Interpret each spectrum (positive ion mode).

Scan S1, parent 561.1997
160.9895 5
179.0008 11
197.0124 28
215.0219 48 C8H6FNO5+•
216.0263 6
233.0312 11 C12H4F3N2+
237.0444 7
255.0539 12
261.1087 31
262.1106 12
274.0495 4
277.0726 34
295.0835 66
296.0863 13
313.0939 89
314.0982 6
321.1607 5
323.0793 100
323.1425 7
323.1805 7
324.0844 28
325.0781 6
325.1981 11
341.0891 87
342.0907 24
343.0878 5
399.1076 7
515.1971 5
Interpretation: Likely formula C29H28F4N2O5 ([M+H]+, ion C29H29F4N2O5+). This scan alone may not settle the call. (p = 0.72). Observed at 4.9 min.
Structure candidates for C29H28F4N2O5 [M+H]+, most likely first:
21% COCCCOC(=O)Cc1ccc(C)cc1OCc1cc(-c2ccnc(CN)c2F)c2occ(C(F)(F)F)c2c1
79% something else

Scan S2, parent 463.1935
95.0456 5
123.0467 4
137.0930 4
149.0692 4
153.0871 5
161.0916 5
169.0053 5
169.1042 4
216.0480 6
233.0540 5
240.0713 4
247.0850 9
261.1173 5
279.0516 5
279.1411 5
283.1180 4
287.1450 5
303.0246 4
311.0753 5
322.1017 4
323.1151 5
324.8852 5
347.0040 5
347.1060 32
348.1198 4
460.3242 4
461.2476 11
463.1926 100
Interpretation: Small ions: 161.0916 C6H13N2O3+. No confident formula. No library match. Observed at 5.6 min.

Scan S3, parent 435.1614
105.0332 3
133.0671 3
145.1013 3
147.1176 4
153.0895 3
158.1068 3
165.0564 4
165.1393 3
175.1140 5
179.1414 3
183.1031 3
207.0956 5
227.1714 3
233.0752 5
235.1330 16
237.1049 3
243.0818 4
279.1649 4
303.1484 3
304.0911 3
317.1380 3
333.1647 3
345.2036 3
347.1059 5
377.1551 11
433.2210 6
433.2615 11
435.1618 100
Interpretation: Ion formula probably C20H28NaO9+. This scan alone may not settle the call. Observed at 5.1 min.

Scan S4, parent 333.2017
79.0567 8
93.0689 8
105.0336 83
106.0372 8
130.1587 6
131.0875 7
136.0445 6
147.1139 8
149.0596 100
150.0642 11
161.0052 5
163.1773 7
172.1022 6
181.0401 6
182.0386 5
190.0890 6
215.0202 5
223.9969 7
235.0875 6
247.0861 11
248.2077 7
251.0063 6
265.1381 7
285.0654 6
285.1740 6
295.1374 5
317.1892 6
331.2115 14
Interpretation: Small ions: 130.1587 C8H20N+, 93.0689 C7H9+. No confident formula. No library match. Observed at 5.8 min.

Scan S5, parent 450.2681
79.0713 4
97.1010 12 C7H13+
107.0842 11
108.0858 4
109.0993 6
115.0571 4
125.0961 44 C8H13O+
126.0996 8
135.0809 5 C9H11O+
143.1054 10 C8H15O2+
153.0890 7
160.9919 4 CH5O9+
163.0738 4
171.1009 32 C9H15O3+
189.1124 39 C9H17O4+
190.1144 8
193.1174 4
227.1262 100 C12H19O4+
227.1710 4
228.1298 7
245.0759 4
245.1350 65
246.1379 9
251.1255 7
397.2210 25 C21H33O7+ (loss of 2 H2O + NH3)
403.2343 5
415.2283 8
443.9688 4
Interpretation: Ion formula probably C21H40NO9+. Observed at 5.2 min.

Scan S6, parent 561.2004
121.0667 8
145.0845 7 C7H13O3+
160.9946 9 C5F3N2O+
197.0085 15 C9H2F3NO+•
215.0207 54
216.0302 9 C8H7FNO5+
255.0491 7
261.1118 46
262.1040 14
277.0728 20
293.1700 6
295.0810 14
305.1280 6
313.0951 50
321.1645 9
322.1656 6
323.0797 100
323.1776 9
325.1042 7
325.1643 7
325.1970 14
331.1090 8
341.0929 53
342.0891 6 C20H12F4N+
343.0969 7
349.2027 6
395.4796 6
559.3229 9
Interpretation: Ion formula probably C29H29F4N2O5+. This scan alone may not settle the call. (p = 0.67). Observed at 4.9 min.
Structure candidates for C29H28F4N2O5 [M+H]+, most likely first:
19% COCCCOC(=O)Cc1ccc(C)cc1OCc1cc(-c2ccnc(CN)c2F)c2occ(C(F)(F)F)c2c1
81% something else

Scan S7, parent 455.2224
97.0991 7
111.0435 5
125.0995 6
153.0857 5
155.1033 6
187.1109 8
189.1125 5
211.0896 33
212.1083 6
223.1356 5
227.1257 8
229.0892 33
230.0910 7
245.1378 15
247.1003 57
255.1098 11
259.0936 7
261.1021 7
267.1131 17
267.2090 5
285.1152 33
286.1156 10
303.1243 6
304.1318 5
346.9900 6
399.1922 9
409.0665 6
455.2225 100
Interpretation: Ion formula probably C21H36NaO9+. Another ion of the same compound would help confirm this. Observed at 5.1 min.

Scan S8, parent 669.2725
108.0898 8
203.1461 8
209.1280 11
221.1192 9
227.1458 14
233.0863 7
247.1269 12
283.1055 13
287.1675 8
309.1495 11
321.1248 8
337.1053 24
337.2366 8 C20H33O4+
353.0999 20
365.1274 12
467.2170 9
489.2087 21 C24H34NaO9+
490.2116 9
519.1039 10
549.2281 37 C26H38NaO11+
550.2355 23 C26H39NaO11+•
551.2270 8 C22H40NaO14+
571.2833 9
609.2488 59 C28H42NaO13+ (loss of C2H4O2)
610.2498 19
666.3652 8
667.3549 8
669.2678 100 precursor
Interpretation: Ion formula probably C30H46NaO15+. This scan alone may not settle the call. (p = 0.74). Observed at 5.7 min.

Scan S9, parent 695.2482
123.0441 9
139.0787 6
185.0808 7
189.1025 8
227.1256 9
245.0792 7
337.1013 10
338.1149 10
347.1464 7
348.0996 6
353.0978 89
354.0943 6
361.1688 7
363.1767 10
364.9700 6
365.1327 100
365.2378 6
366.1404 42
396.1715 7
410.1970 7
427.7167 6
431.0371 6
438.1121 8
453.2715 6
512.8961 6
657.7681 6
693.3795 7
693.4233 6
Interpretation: Small ions: 123.0441 C7H7O2+. No confident formula. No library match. Observed at 5.6 min.

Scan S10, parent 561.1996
105.0312 12
123.0815 10 C5H12FO2+
133.0975 8 C5H13N2O2+
160.9913 8
167.0703 8
173.0679 8
197.0095 17
209.0753 10 C15H10F+
215.0226 25
231.0865 9
240.1218 8 C12H18NO4+
250.1547 8
261.1084 100
277.0721 20 C17H11NO3+•
295.0848 29 C20H11N2O+
296.0829 8
313.0927 36 C18H12F3N2+
315.1305 9
321.1621 19
323.0799 37 C16H11F4N2O+
323.1441 9
323.1801 11
325.1963 34
326.2021 18 C22H27FO+•
337.1003 9 C13H16F3N2O5+
341.0928 31
344.0720 8
477.9961 11
Interpretation: Likely formula C29H28F4N2O5 ([M+H]+, ion C29H29F4N2O5+). This scan alone may not settle the call. (p = 0.74). Observed at 4.9 min.
Structure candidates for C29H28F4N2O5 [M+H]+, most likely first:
21% COCCCOC(=O)Cc1ccc(C)cc1OCc1cc(-c2ccnc(CN)c2F)c2occ(C(F)(F)F)c2c1
79% something else

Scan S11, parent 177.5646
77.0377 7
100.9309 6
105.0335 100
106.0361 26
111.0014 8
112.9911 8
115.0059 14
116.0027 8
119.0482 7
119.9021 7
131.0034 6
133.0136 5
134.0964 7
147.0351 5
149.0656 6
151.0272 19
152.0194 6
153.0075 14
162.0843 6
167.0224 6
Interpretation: No confident formula. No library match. Observed at 4.8 min.

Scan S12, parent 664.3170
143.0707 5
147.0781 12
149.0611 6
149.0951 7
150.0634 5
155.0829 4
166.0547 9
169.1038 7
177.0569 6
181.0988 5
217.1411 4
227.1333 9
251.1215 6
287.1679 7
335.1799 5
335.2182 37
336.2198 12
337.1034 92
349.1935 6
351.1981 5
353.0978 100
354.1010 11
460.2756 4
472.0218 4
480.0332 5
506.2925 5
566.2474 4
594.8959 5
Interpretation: Ion formula probably C30H50NO15+. Another ion of the same compound would help confirm this. Observed at 5.7 min.

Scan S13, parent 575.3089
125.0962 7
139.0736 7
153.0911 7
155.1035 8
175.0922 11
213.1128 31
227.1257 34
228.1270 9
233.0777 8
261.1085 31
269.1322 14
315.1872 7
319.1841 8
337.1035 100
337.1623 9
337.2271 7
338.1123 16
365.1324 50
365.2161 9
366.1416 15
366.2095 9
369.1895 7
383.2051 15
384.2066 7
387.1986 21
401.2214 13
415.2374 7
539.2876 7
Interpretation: Small ions: 153.0911 C9H13O2+, 125.0962 C8H13O+. No confident formula. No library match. Observed at 5.8 min.

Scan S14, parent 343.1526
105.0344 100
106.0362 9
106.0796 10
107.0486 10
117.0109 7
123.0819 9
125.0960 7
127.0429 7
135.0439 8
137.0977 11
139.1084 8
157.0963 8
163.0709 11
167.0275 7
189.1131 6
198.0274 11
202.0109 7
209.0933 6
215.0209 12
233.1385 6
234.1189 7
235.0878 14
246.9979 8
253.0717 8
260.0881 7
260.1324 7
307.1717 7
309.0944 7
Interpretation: Likely formula C20H22O5 ([M+H]+, ion C20H23O5+). Observed at 5.3 min.

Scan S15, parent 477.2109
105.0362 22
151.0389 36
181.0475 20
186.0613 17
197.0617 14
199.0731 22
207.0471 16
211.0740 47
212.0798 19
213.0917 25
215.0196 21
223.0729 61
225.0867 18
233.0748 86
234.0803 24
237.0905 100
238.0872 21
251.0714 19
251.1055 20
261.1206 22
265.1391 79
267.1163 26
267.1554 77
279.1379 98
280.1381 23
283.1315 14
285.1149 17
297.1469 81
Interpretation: The ion is C25H33O9+. This scan alone may not settle the call. Much of the strong signal is not assigned to this ion. Observed at 4.1 min.

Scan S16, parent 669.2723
169.1039 8
185.0890 5
227.1440 20
261.1027 8
287.1662 9
305.1699 5 C16H26NaO4+
309.1432 8
310.1414 5
331.2166 5
337.1040 60
338.1064 8
353.0974 100
354.0973 23
365.1236 7 C18H21O8+
369.1636 5
381.1744 7 C16H29O10+
429.1852 17 C22H30NaO7+
430.1951 5
489.2099 17 C24H34NaO9+
549.2369 26
550.2379 12
551.2295 7
567.2368 5 C26H40NaO12+
609.2544 63 C30H41O13+ (loss of H5NaO2)
610.2540 13
611.2969 6
667.3818 5
669.2750 74 precursor
Interpretation: Ion formula probably C30H46NaO15+. (p = 0.69). Observed at 5.6 min.

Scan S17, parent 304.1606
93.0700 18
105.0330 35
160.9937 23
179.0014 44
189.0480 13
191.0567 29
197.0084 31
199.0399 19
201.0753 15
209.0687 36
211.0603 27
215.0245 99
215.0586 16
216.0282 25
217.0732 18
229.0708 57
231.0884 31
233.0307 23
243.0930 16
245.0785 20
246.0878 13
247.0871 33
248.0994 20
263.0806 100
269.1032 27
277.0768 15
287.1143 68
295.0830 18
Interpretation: Neutral losses: C4H8 to 248.0994. Small ions: 93.0700 C7H9+. No confident formula. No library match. Observed at 5.0 min.

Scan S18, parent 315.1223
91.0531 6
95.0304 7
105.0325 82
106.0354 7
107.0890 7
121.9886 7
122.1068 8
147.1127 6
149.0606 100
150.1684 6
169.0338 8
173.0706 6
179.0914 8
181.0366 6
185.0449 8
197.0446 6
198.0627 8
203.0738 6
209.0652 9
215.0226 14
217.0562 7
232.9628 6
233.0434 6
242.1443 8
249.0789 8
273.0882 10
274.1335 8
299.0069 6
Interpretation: The ion is C18H19O5+. Observed at 4.9 min.

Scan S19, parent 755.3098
105.0880 4
121.1012 4 C9H13+
167.1039 5 C8H16NaO2+
189.1107 6 C9H17O4+
195.1169 5 C15H15+
219.1348 7 C12H20NaO2+
225.1618 4
237.1228 4
245.1544 5
253.1520 5
266.1242 5
269.1392 8
313.1749 6 C18H26NaO3+
313.2502 4
314.1816 4
321.2007 4
373.1875 4
409.2388 5
453.3010 4 C29H41O4+
574.2894 4
575.2459 10 C28H40NaO11+
635.2643 20 C30H44NaO13+
636.2716 5
695.2831 47 C32H48NaO15+ (loss of C2H4O2)
696.2963 17
750.3959 5
753.4971 4
755.3091 100 precursor
Interpretation: Ion formula probably C34H52NaO17+. This scan alone may not settle the call. (p = 0.85). Observed at 5.7 min.

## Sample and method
Sample origin: Homo sapiens
Mass spectrometer: maXis
Study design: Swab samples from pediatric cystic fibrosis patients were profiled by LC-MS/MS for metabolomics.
Clinical group: pediatric cystic fibrosis
Method: maXis LC-MS/MS
Project: Pediatric CF samples
